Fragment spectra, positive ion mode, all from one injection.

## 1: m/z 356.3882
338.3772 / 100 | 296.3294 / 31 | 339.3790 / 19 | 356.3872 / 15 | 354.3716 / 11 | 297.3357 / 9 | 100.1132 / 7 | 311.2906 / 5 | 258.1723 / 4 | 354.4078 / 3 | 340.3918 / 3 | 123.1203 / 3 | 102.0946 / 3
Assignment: Ion C23H50NO+, likely [M+H]+ of C23H49NO; structure open. A better scan would help confirm this. RT 426 s.
Ranked candidates for C23H49NO [M+H]+: 1-(icosylamino)propan-2-ol, CCCCCCCCCCCCCCCCCCCCNCC(C)O: 12%; 1-aminotricosan-2-ol, CCCCCCCCCCCCCCCCCCCCCC(O)CN: 3%; not listed: 85%
Annotated peaks: 356.3872: C23H50NO+ precursor; 338.3772: C23H48N+ (loss of H2O); 100.1132: C6H14N+

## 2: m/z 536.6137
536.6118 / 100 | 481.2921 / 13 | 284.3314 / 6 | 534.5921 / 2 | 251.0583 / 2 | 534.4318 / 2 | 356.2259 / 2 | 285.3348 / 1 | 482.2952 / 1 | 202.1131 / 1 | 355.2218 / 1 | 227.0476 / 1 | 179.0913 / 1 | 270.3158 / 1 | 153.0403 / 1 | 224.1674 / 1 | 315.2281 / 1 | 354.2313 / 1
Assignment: Tentative composition C37H78N+. A better scan would help confirm this. RT 436 s.

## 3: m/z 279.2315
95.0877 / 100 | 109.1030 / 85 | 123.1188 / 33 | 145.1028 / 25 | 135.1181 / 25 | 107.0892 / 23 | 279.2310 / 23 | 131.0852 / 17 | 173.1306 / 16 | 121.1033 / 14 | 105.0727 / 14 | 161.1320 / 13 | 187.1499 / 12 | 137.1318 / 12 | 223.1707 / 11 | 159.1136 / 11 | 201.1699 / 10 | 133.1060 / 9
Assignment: Ion formula C18H31O2+; adduct and structure open. A better scan would help confirm this. Some main peaks are unassigned, so the spectrum may be mixed. RT 422 s.

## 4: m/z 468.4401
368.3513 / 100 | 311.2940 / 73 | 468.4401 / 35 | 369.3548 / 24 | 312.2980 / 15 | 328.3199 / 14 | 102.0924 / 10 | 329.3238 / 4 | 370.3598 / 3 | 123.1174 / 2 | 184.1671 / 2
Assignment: Tentatively CCCCCCCCCCCCCCCCCC(=O)OCCN1C(C)(C)CC(O)CC1(C)C or a related isomer (C29H57NO3, [M+H]+). Likely class: Fatty Acyls. RT 435 s.
Ranked candidates for C29H57NO3 [M+H]+: CCCCCCCCCCCCCCCCCC(=O)OCCN1C(C)(C)CC(O)CC1(C)C: 63%; not listed: 37%
Annotated peaks: 468.4401: C29H58NO3+ precursor; 368.3513: C23H46NO2+; 328.3199: C20H42NO2+; 311.2940: C20H39O2+; 102.0924: C5H12NO+

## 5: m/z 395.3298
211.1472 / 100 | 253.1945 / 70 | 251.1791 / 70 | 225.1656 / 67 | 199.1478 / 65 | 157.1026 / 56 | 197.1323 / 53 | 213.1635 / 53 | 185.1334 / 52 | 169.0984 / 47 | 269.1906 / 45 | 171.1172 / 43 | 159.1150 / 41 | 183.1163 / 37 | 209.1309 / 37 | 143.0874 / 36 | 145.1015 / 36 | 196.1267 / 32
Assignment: Ion formula C28H43O+; adduct and structure open. Likely class: Steroids and steroid derivatives. RT 431 s.
Ranked candidates: Cerevisterol, CC(C)C(C)C=CC(C)C1CCC2C3=CC(O)C4(O)CC(O)CCC4(C)C3CCC21C as [M+H-2H2O]+: 16%; ergosta-5,7,22,24(28)-tetraen-3beta-ol, C=C(C=CC(C)C1CCC2C3=CC=C4CC(O)CCC4(C)C3CCC21C)C(C)C as [M+H]+: 14%; 2beta,3beta,12alpha-trihydroxyergosta-7,22-diene, CC(C)C(C)C=CC(C)C1CCC2C3=CCC4CC(O)C(O)CC4(C)C3CC(O)C21C as [M+H-2H2O]+: 6%; not listed: 64%
Annotated peaks: 269.1906: C19H25O+; 253.1945: C19H25+; 251.1791: C19H23+; 225.1656: C17H21+; 213.1635: C16H21+; 199.1478: C15H19+; 197.1323: C15H17+; 196.1267: C15H16+•; 185.1334: C14H17+; 183.1163: C14H15+; 171.1172: C13H15+; 157.1026: C12H13+; 145.1015: C11H13+

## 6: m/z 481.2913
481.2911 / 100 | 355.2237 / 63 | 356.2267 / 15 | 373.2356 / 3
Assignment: Ion C28H42NaO5+, likely [M+Na]+ of C28H42O5; structure open. Likely class: Prenol lipids. A better scan would help confirm this. RT 438 s.
Ranked candidates for C28H42O5 [M+Na]+: Chaxine B, CC(C)C(C)C=CC(C)C1CCC2C(=CC(=O)OC3(C)CCC(O)CC3=O)C(=O)CCC21C: 29%; CC(C)C(C)C=CC(C)C1CCC2C(=CC(=O)OC3CCC(C)(O)C(=O)C3)C(=O)CCC21C: 4%; not listed: 67%
Annotated peaks: 481.2911: C28H42NaO5+ precursor; 373.2356: C21H34NaO4+; 355.2237: C21H32NaO3+

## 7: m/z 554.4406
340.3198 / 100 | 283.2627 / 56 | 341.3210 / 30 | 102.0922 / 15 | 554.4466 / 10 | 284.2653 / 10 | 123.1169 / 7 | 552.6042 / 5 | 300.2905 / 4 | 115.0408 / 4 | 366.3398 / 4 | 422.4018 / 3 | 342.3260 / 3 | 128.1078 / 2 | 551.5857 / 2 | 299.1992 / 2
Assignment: By mass alone: 123.1169 C9H15+, 102.0922 C5H12NO+. RT 435 s.

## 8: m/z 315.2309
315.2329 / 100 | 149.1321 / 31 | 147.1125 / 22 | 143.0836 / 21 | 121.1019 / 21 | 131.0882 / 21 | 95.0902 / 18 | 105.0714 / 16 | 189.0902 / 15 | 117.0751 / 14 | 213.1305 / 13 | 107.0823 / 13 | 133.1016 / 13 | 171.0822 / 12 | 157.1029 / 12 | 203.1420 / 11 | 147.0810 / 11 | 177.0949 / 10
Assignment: Tentative composition C21H31O2+. RT 438 s.

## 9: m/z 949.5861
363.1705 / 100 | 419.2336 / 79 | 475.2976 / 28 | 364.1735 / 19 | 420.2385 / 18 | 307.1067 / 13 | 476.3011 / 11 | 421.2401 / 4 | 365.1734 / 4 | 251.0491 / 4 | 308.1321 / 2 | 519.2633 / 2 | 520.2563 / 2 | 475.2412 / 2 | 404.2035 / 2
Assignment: Tentative composition C56H87O8P2+. RT 421 s.
Ranked candidates for C28H43O4P [2M+H]+: bis(2,4-ditert-butylphenyl) hydrogen phosphate, CC(C)(C)c1ccc(OP(=O)(O)Oc2ccc(C(C)(C)C)cc2C(C)(C)C)c(C(C)(C)C)c1: 30%; not listed: 70%
Annotated peaks: 363.1705: C13H33O7P2+; 307.1067: C9H25O7P2+

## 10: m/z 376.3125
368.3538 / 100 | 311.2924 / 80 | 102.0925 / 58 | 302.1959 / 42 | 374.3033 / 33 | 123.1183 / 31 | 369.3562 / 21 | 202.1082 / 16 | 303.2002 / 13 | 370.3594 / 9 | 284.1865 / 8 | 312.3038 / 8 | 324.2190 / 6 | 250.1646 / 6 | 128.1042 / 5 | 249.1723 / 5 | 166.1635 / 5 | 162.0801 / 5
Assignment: By mass alone: 123.1183 C9H15+, 102.0925 C5H12NO+. RT 425 s.

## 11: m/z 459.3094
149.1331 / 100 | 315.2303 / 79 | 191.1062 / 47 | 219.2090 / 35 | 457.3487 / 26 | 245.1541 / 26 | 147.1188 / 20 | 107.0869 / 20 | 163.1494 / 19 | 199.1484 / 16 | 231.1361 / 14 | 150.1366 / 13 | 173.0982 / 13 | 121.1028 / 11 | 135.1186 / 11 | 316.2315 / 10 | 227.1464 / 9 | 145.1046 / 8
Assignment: Ion formula C28H43O5+; adduct and structure open. A better scan would help confirm this. RT 440 s.

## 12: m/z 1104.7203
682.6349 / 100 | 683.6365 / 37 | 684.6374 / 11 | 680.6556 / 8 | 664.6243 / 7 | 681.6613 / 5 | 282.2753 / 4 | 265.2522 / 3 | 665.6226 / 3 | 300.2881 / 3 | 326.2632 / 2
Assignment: Tentatively MIPC-D (C24), CCCCCCCCCCCCCCCCCCCCCC(O)C(O)C(=O)NC(COP(=O)(O)OC1C(O)C(O)C(O)C(O)C1OC1OC(CO)C(O)C(O)C1O)C(O)C(O)CCCCCCCCCCCCCC or a related isomer (C54H106NO19P, [M+H]+). RT 429 s.
Ranked candidates for C54H106NO19P [M+H]+: MIPC-D (C24), CCCCCCCCCCCCCCCCCCCCCC(O)C(O)C(=O)NC(COP(=O)(O)OC1C(O)C(O)C(O)C(O)C1OC1OC(CO)C(O)C(O)C1O)C(O)C(O)CCCCCCCCCCCCCC: 17%; not listed: 83%
Annotated peaks: 682.6349: C42H84NO5+; 680.6556: C43H86NO4+; 664.6243: C42H82NO4+

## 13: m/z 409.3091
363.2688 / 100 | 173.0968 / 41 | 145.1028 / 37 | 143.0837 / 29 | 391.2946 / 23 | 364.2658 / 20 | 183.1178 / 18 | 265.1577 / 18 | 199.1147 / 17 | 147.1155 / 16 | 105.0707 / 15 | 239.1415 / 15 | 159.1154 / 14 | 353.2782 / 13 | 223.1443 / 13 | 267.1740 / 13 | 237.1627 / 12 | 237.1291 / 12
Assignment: Tentative composition C28H41O2+. A better scan would help confirm this. RT 426 s.
Annotated peaks: 363.2688: C26H35O+ (loss of C2H6O); 267.1740: C19H23O+; 237.1291: C17H17O+; 183.1178: C14H15+; 173.0968: C12H13O+; 145.1028: C11H13+; 105.0707: C8H9+

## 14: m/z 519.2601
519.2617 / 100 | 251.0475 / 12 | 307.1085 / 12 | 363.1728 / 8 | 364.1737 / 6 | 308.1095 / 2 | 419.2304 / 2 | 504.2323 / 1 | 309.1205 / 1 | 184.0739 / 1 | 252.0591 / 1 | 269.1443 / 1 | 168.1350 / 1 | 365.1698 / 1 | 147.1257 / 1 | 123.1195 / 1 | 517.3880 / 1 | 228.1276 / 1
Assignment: Tentative composition C24H40N4NaO5S+. This ion alone may not settle the call. RT 418 s.
Annotated peaks: 519.2617: C24H40N4NaO5S+ precursor; 365.1698: C22H25N2OS+; 184.0739: C10H11NNaO+

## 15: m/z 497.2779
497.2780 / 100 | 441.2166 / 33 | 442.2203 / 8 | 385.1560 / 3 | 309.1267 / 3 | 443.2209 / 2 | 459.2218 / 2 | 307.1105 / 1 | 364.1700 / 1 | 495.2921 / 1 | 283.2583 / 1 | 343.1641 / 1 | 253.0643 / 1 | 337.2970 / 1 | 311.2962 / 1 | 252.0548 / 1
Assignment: [M+H]+ of C24H40N4O5S; best candidate, uncertain: Cc1c(C)c(S(=O)(=O)NC(N)=NCCCC(N)C(=O)OC(C)(C)C)c(C)c2c1OC(C)(C)CC2. A better scan would help confirm this. RT 419 s.
Ranked candidates for C24H40N4O5S [M+H]+: Cc1c(C)c(S(=O)(=O)NC(N)=NCCCC(N)C(=O)OC(C)(C)C)c(C)c2c1OC(C)(C)CC2: 53%; not listed: 47%
Annotated peaks: 497.2780: C24H41N4O5S+ precursor; 441.2166: C20H33N4O5S+ (loss of C4H8); 385.1560: C16H25N4O5S+; 309.1267: C15H21N2O3S+

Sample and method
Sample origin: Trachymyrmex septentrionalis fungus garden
Acquired on: maXis
This injection: extract: dichloromethane:methanol 2:1; material: fungus garden; method: C18 reversed phase, ESI positive, maXis Q-TOF
Project: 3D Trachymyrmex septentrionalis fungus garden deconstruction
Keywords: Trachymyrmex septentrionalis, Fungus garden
